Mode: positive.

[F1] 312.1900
strong (>30%): 280.165 [C14H22N3O3+ (CH4O lost)] 128.071 [C6H10NO2+] 312.193 [C15H26N3O4+ (precursor)] 114.066 [C4H8N3O+] 250.141 295.202 123.055 [C6H7N2O+] 278.175
medium (5-30%): 141.066 [C6H9N2O2+] 266.150 [C13H20N3O3+ (C2H6O lost)]
-> Ion formula probably C15H26N3O4+. A better scan would help confirm this. RT 2.3 min.

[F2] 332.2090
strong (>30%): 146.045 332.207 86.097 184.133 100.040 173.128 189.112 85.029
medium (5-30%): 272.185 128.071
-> Small ions: 128.071 C6H10NO2+, 100.040 C4H6NO2+, 86.097 C5H12N+, 85.029 C4H5O2+. Commonly read as 86.097 (leucine or isoleucine immonium), though other structures fit. No formula scored well. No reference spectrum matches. RT 2.3 min.

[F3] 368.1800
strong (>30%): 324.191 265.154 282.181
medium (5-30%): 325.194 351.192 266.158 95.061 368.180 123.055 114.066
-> Losses from the precursor: CO2 to 324.191, C3H2O3 to 282.181. Small ions: 123.055 C6H7N2O+, 114.066 C4H8N3O+, 95.061 C5H7N2+. Candidate ion formulas, none certain: C17H26N3O6+ (score 0.11, explains 75%). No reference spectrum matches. RT 2.3 min.

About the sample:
Source given for the study: Homo sapiens
Mass spectrometer: Q Exactive
Preparation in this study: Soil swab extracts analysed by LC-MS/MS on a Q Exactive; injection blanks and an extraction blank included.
Sample: treatment: corpse decomposition; time: 14 days since placement; material: soil beneath corpse left hip; health: post rupture; setting: pine forest
Study: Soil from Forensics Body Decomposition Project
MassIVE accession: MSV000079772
